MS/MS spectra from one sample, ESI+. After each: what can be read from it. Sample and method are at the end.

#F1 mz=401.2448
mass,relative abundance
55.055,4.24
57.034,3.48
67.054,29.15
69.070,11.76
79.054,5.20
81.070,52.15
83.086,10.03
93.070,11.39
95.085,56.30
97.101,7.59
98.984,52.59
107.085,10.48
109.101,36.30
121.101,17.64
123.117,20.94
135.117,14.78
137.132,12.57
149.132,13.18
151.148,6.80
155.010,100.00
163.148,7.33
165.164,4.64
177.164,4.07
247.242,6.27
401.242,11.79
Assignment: Ion C21H38O5P+, likely [M+H]+ of C21H37O5P; structure open. Estimated probability 0.74. Eluted at 5.5 min.
Fragment ions: 55.055: C4H7+; 67.054: C5H7+; 69.070: C5H9+; 79.054: C6H7+; 81.070: C6H9+; 83.086: C6H11+; 93.070: C7H9+; 95.085: C7H11+; 97.101: C7H13+; 98.984: H4O4P+; 107.085: C8H11+; 109.101: C8H13+; 123.117: C9H15+; 135.117: C10H15+; 137.132: C10H17+; 149.132: C11H17+; 151.148: C11H19+; 155.010: C3H8O5P+; 163.148: C12H19+; 165.164: C12H21+; 177.164: C13H21+; 247.242: C18H31+; 401.242: C21H38O5P+ (precursor)
Possible structures for C21H37O5P [M+H]+ (probability): 0.16 CCC=CCC=CCC=CCCCCCCCCOCC1COP(=O)(O)O1 (in silico); 0.84 none of these

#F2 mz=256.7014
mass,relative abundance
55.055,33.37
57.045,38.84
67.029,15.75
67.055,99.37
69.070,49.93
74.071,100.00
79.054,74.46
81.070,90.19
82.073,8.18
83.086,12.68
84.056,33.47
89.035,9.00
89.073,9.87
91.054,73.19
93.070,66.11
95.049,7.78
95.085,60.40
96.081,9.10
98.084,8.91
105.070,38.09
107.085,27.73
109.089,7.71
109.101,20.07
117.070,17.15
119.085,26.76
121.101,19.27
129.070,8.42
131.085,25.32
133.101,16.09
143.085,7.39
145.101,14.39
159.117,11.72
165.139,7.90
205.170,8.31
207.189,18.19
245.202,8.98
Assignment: Unknown. Eluted at 5.5 min.

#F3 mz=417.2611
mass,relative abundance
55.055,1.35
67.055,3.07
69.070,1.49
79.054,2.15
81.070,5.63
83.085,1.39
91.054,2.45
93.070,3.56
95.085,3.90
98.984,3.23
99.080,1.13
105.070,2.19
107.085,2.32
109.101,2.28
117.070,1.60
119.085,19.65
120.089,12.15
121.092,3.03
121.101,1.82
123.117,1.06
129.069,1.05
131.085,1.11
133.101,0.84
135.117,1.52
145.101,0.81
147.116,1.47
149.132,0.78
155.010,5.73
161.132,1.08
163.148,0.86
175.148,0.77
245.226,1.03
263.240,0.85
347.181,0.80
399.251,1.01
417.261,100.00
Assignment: Tentative composition C23H38NaO5+. Estimated probability 0.76. Eluted at 5.5 min.
Fragment ions: 55.055: C4H7+; 67.055: C5H7+; 69.070: C5H9+; 79.054: C6H7+; 81.070: C6H9+; 83.085: C6H11+; 91.054: C7H7+; 93.070: C7H9+; 95.085: C7H11+; 99.080: C6H11O+; 105.070: C8H9+; 107.085: C8H11+; 109.101: C8H13+; 117.070: C9H9+; 119.085: C9H11+; 123.117: C9H15+; 129.069: C10H9+; 131.085: C10H11+; 133.101: C10H13+; 135.117: C10H15+; 145.101: C11H13+; 147.116: C11H15+; 161.132: C12H17+; 163.148: C12H19+; 245.226: C18H29+; 399.251: C23H36NaO4+ loss of H2O; 417.261: C23H38NaO5+ (precursor)

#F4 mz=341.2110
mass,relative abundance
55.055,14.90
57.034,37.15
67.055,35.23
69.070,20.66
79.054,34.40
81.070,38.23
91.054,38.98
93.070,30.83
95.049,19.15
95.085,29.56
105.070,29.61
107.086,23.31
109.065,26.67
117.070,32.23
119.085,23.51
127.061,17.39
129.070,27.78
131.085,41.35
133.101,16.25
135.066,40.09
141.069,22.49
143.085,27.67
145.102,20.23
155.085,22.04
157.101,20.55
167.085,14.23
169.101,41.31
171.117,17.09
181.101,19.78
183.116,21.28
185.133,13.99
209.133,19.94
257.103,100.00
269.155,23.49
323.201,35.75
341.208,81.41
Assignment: Mass differences fit H2O to 323.201. Small ions: 171.117 C13H15+, 169.101 C13H13+, 157.101 C12H13+, 155.085 C12H11+, 145.102 C11H13+, 143.085 C11H11+, 141.069 C11H9+, 135.066 C6H7N4+, 133.101 C10H13+, 131.085 C10H11+, 129.070 C10H9+, 119.085 C9H11+, 117.070 C9H9+, 109.065 C7H9O+, 107.086 C8H11+, 105.070 C8H9+, 95.085 C7H11+, 95.049 C6H7O+, 93.070 C7H9+, 91.054 C7H7+, 81.070 C6H9+, 79.054 C6H7+, 69.070 C5H9+, 67.055 C5H7+, 57.034 C3H5O+, 55.055 C4H7+. Commonly read as 91.054 (benzyl or tropylium), though other structures fit. Eluted at 5.5 min.

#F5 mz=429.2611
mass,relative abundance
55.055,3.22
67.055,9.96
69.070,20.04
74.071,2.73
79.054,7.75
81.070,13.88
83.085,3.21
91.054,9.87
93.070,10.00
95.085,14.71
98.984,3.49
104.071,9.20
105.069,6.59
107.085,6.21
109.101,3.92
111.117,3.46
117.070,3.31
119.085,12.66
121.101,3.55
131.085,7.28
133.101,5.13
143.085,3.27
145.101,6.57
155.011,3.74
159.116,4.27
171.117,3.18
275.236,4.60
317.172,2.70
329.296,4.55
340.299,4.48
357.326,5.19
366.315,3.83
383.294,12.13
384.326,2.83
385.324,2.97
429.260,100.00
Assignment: Tentative composition C24H38NaO5+. Estimated probability 0.55. Eluted at 5.6 min.
Fragment ions: 55.055: C4H7+; 67.055: C5H7+; 69.070: C5H9+; 79.054: C6H7+; 81.070: C6H9+; 83.085: C6H11+; 91.054: C7H7+; 93.070: C7H9+; 95.085: C7H11+; 105.069: C8H9+; 107.085: C8H11+; 109.101: C8H13+; 111.117: C8H15+; 117.070: C9H9+; 119.085: C9H11+; 131.085: C10H11+; 133.101: C10H13+; 143.085: C11H11+; 145.101: C11H13+; 159.116: C12H15+; 171.117: C13H15+; 275.236: C19H31O+; 317.172: C17H26NaO4+; 429.260: C24H38NaO5+ (precursor)

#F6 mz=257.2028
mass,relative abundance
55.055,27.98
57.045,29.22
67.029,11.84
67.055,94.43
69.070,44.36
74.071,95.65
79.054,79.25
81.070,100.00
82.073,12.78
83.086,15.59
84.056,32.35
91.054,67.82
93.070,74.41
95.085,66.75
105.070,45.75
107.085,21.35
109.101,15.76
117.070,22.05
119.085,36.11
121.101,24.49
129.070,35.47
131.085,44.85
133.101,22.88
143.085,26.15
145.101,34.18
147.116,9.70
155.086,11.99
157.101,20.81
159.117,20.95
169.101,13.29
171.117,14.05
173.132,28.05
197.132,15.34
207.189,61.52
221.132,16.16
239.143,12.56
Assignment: Small ions: 173.132 C13H17+, 171.117 C13H15+, 169.101 C13H13+, 159.117 C12H15+, 157.101 C12H13+, 145.101 C11H13+, 143.085 C11H11+, 133.101 C10H13+, 131.085 C10H11+, 129.070 C10H9+, 119.085 C9H11+, 117.070 C9H9+, 109.101 C8H13+, 107.085 C8H11+, 105.070 C8H9+, 95.085 C7H11+, 93.070 C7H9+, 91.054 C7H7+, 83.086 C6H11+, 81.070 C6H9+, 79.054 C6H7+, 69.070 C5H9+, 67.055 C5H7+, 67.029 C3H3N2+, 57.045 C2H5N2+. Commonly read as 91.054 (benzyl or tropylium), though other structures fit. Eluted at 5.6 min.

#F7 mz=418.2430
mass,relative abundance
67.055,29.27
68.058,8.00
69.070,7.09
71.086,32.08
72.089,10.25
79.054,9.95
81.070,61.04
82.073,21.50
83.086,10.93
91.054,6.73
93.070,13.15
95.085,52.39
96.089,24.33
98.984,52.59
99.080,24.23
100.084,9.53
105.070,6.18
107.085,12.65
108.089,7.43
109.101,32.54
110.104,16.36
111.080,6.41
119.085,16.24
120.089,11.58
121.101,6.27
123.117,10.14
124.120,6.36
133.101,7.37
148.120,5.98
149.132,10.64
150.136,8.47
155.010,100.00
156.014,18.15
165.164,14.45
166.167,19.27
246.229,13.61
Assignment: Small ions: 165.164 C12H21+, 149.132 C11H17+, 133.101 C10H13+, 123.117 C9H15+, 119.085 C9H11+, 111.080 C7H11O+, 109.101 C8H13+, 107.085 C8H11+, 105.070 C8H9+, 99.080 C6H11O+, 95.085 C7H11+, 93.070 C7H9+, 91.054 C7H7+, 83.086 C6H11+, 81.070 C6H9+, 79.054 C6H7+, 71.086 C5H11+, 69.070 C5H9+, 67.055 C5H7+. Eluted at 5.6 min.

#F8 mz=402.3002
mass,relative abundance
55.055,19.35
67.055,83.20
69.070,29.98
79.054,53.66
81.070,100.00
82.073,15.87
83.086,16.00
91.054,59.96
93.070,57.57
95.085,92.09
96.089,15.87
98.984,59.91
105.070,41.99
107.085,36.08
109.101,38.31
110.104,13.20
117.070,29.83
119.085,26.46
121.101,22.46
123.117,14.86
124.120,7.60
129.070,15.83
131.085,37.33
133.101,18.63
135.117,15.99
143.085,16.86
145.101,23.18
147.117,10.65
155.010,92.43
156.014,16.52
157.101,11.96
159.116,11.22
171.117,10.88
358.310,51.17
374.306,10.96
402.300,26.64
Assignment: Tentative composition C25H40NO3+. Estimated probability 0.53. Eluted at 5.6 min.
Fragment ions: 55.055: C4H7+; 67.055: C5H7+; 69.070: C5H9+; 79.054: C6H7+; 81.070: C6H9+; 83.086: C6H11+; 91.054: C7H7+; 93.070: C7H9+; 95.085: C7H11+; 105.070: C8H9+; 107.085: C8H11+; 109.101: C8H13+; 117.070: C9H9+; 119.085: C9H11+; 123.117: C9H15+; 129.070: C10H9+; 131.085: C10H11+; 133.101: C10H13+; 135.117: C10H15+; 143.085: C11H11+; 145.101: C11H13+; 147.117: C11H15+; 157.101: C12H13+; 159.116: C12H15+; 171.117: C13H15+; 358.310: C24H40NO+ loss of CO2; 374.306: C24H40NO2+ loss of CO; 402.300: C25H40NO3+ (precursor)

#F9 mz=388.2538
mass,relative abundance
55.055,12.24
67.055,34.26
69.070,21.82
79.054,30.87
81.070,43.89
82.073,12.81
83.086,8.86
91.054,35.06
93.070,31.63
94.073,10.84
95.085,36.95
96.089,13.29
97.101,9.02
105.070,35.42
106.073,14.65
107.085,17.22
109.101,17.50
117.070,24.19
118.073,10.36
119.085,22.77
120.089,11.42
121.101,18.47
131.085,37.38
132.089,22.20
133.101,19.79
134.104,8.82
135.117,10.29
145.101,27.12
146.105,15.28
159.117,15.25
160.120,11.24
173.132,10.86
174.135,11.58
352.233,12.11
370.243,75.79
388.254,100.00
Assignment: Mass differences fit H2O to 370.243, 2 H2O to 352.233. Small ions: 174.135 C6H16N5O+, 173.132 C13H17+, 159.117 C12H15+, 145.101 C11H13+, 135.117 C10H15+, 133.101 C10H13+, 131.085 C10H11+, 119.085 C9H11+, 117.070 C9H9+, 109.101 C8H13+, 107.085 C8H11+, 105.070 C8H9+, 97.101 C7H13+, 95.085 C7H11+, 93.070 C7H9+, 91.054 C7H7+, 83.086 C6H11+, 81.070 C6H9+, 79.054 C6H7+, 69.070 C5H9+, 67.055 C5H7+. Commonly read as 91.054 (benzyl or tropylium), though other structures fit. Eluted at 5.8 min.

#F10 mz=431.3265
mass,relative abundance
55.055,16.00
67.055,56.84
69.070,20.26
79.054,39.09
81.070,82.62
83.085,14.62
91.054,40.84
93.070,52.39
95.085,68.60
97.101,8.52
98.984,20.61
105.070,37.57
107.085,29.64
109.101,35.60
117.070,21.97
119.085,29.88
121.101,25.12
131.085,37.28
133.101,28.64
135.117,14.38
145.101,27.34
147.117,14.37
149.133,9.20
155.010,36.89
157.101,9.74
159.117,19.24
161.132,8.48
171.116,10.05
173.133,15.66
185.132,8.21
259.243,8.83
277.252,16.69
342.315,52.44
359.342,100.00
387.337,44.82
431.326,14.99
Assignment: Tentative composition C26H43N2O3+. Estimated probability 0.70. Eluted at 5.9 min.
Fragment ions: 55.055: C4H7+; 67.055: C5H7+; 69.070: C5H9+; 79.054: C6H7+; 81.070: C6H9+; 83.085: C6H11+; 91.054: C7H7+; 93.070: C7H9+; 95.085: C7H11+; 97.101: C7H13+; 105.070: C8H9+; 107.085: C8H11+; 109.101: C8H13+; 117.070: C9H9+; 119.085: C9H11+; 131.085: C10H11+; 133.101: C10H13+; 135.117: C10H15+; 145.101: C11H13+; 147.117: C11H15+; 149.133: C11H17+; 157.101: C12H13+; 159.117: C12H15+; 161.132: C12H17+; 171.116: C13H15+; 173.133: C13H17+; 185.132: C14H17+; 259.243: C19H31+; 277.252: C19H33O+; 342.315: C24H40N+ loss of C2H3NO3; 359.342: C24H43N2+ loss of C2O3; 387.337: C25H43N2O+ loss of CO2; 431.326: C26H43N2O3+ (precursor)

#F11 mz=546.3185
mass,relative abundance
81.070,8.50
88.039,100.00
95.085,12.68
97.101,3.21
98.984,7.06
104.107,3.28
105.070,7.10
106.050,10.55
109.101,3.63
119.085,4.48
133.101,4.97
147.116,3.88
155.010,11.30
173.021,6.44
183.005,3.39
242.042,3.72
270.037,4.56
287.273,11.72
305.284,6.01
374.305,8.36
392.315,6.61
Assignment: Candidate ion formulas, none certain: C27H49NO8P+ 0.70. Top candidate: [M+H]+ of C27H48NO8P. Under C27H49NO8P+: fragment formulas: 392.315 C24H42NO3+, 374.305 C24H40NO2+, 305.284 C21H37O+, 287.273 C21H35+, 270.037 C7H13NO8P+, 173.021 C3H10O6P+, 155.010 C3H8O5P+, 133.101 C10H13+, 119.085 C9H11+, 106.050 C3H8NO3+, 105.070 C8H9+, 98.984 H4O4P+, 95.085 C7H11+, 88.039 C3H6NO2+, 81.070 C6H9+. Eluted at 5.9 min.

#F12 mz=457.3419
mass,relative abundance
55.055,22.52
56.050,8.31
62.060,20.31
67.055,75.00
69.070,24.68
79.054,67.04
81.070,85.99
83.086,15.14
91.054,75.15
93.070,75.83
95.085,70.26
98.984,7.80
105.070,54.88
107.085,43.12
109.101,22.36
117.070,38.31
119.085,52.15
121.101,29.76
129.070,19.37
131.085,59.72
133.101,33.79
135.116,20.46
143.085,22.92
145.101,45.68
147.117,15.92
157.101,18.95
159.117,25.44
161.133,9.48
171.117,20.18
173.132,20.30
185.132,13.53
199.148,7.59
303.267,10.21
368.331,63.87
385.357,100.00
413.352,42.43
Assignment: Tentative composition C28H45N2O3+. Estimated probability 0.53. Eluted at 6.0 min.
Fragment ions: 55.055: C4H7+; 56.050: C3H6N+; 62.060: C2H8NO+; 67.055: C5H7+; 69.070: C5H9+; 79.054: C6H7+; 81.070: C6H9+; 83.086: C6H11+; 91.054: C7H7+; 93.070: C7H9+; 95.085: C7H11+; 105.070: C8H9+; 107.085: C8H11+; 109.101: C8H13+; 117.070: C9H9+; 119.085: C9H11+; 129.070: C10H9+; 131.085: C10H11+; 133.101: C10H13+; 135.116: C10H15+; 143.085: C11H11+; 145.101: C11H13+; 147.117: C11H15+; 157.101: C12H13+; 159.117: C12H15+; 161.133: C12H17+; 171.117: C13H15+; 173.132: C13H17+; 185.132: C14H17+; 199.148: C15H19+; 303.267: C21H35O+; 368.331: C26H42N+ loss of C2H3NO3; 385.357: C26H45N2+ loss of C2O3; 413.352: C27H45N2O+ loss of CO2

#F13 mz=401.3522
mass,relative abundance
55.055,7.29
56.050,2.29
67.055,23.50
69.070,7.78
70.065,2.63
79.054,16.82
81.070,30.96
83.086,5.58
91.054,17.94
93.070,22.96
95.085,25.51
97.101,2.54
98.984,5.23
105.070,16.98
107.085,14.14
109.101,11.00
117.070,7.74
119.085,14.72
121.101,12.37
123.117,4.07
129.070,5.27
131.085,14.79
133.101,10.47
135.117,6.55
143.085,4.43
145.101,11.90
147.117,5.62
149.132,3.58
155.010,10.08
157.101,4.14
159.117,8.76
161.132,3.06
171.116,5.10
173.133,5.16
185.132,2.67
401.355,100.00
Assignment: Candidate ion formulas, none certain: C26H45N2O+ 0.72. Top candidate: [M+H]+ of C26H44N2O. Under C26H45N2O+: fragments: 185.132 C14H17+, 173.133 C13H17+, 171.116 C13H15+, 161.132 C12H17+, 159.117 C12H15+, 157.101 C12H13+, 149.132 C11H17+, 147.117 C11H15+, 145.101 C11H13+, 143.085 C11H11+, 135.117 C10H15+, 133.101 C10H13+, 131.085 C10H11+, 129.070 C10H9+, 123.117 C9H15+, 119.085 C9H11+, 117.070 C9H9+, 109.101 C8H13+, 107.085 C8H11+, 105.070 C8H9+, 97.101 C7H13+, 95.085 C7H11+, 93.070 C7H9+, 91.054 C7H7+, 83.086 C6H11+, 81.070 C6H9+, 79.054 C6H7+, 70.065 C4H8N+, 69.070 C5H9+, 67.055 C5H7+, 56.050 C3H6N+, 55.055 C4H7+. Eluted at 6.0 min.

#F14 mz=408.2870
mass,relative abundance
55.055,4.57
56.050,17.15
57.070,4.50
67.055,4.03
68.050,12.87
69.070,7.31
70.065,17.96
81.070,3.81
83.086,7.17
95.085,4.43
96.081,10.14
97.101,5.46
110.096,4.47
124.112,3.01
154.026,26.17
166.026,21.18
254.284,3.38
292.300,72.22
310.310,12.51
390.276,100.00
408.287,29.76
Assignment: Ion C20H43NO5P+, likely [M+H]+ of C20H42NO5P; structure open. Estimated probability 0.83. Eluted at 6.1 min.
Fragment ions: 55.055: C4H7+; 56.050: C3H6N+; 57.070: C4H9+; 67.055: C5H7+; 68.050: C4H6N+; 69.070: C5H9+; 70.065: C4H8N+; 83.086: C6H11+; 95.085: C7H11+; 96.081: C6H10N+; 97.101: C7H13+; 110.096: C7H12N+; 154.026: C3H9NO4P+; 166.026: C4H9NO4P+; 310.310: C20H40NO+ loss of H3PO4; 390.276: C20H41NO4P+ loss of H2O; 408.287: C20H43NO5P+ (precursor)

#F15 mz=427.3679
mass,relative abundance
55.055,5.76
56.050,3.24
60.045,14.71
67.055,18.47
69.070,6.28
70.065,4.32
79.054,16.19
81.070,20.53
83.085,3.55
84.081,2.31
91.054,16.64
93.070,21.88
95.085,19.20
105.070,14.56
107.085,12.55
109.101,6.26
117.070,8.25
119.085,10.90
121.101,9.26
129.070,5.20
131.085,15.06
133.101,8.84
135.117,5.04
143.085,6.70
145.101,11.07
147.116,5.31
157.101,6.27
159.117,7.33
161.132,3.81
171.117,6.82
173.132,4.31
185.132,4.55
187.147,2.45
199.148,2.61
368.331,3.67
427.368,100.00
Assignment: Candidate ion formulas, none certain: C28H47N2O+ 0.78. Top candidate: [M+H]+ of C28H46N2O. Under C28H47N2O+: fragment formulas: 368.331 C26H42N+, 199.148 C15H19+, 187.147 C14H19+, 185.132 C14H17+, 173.132 C13H17+, 171.117 C13H15+, 161.132 C12H17+, 159.117 C12H15+, 157.101 C12H13+, 147.116 C11H15+, 145.101 C11H13+, 143.085 C11H11+, 135.117 C10H15+, 133.101 C10H13+, 131.085 C10H11+, 129.070 C10H9+, 119.085 C9H11+, 117.070 C9H9+, 109.101 C8H13+, 107.085 C8H11+, 105.070 C8H9+, 95.085 C7H11+, 93.070 C7H9+, 91.054 C7H7+, 84.081 C5H10N+, 83.085 C6H11+, 81.070 C6H9+, 79.054 C6H7+, 70.065 C4H8N+, 69.070 C5H9+, 67.055 C5H7+, 60.045 C2H6NO+, 56.050 C3H6N+, 55.055 C4H7+. Eluted at 6.1 min.

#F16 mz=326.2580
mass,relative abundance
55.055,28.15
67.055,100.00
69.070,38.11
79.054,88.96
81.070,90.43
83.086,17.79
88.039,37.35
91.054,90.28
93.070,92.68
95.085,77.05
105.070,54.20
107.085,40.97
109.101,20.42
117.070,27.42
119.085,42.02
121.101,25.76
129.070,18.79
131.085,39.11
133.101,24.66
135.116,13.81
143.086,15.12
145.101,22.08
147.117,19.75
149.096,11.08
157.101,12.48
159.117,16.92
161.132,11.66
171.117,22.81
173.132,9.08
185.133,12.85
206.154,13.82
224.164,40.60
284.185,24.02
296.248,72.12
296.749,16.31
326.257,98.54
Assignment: Mass differences fit CH2O to 296.248. Small ions: 173.132 C13H17+, 171.117 C13H15+, 161.132 C12H17+, 159.117 C12H15+, 157.101 C12H13+, 147.117 C11H15+, 145.101 C11H13+, 143.086 C11H11+, 135.116 C10H15+, 133.101 C10H13+, 131.085 C10H11+, 129.070 C10H9+, 119.085 C9H11+, 117.070 C9H9+, 109.101 C8H13+, 107.085 C8H11+, 105.070 C8H9+, 95.085 C7H11+, 93.070 C7H9+, 91.054 C7H7+, 88.039 C3H6NO2+, 83.086 C6H11+, 81.070 C6H9+, 79.054 C6H7+, 69.070 C5H9+, 67.055 C5H7+. Commonly read as 91.054 (benzyl or tropylium), though other structures fit. Eluted at 6.1 min.

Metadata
Source given for the study: environmental samples
Acquired on: Q Exactive
Study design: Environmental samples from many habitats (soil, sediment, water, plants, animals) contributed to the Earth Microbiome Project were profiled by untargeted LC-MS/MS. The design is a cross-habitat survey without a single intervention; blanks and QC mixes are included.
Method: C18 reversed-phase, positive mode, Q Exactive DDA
Data set: Earth Microbiome Project - EMP500 - Metabolomics v2 - Q-Exactive
Tags: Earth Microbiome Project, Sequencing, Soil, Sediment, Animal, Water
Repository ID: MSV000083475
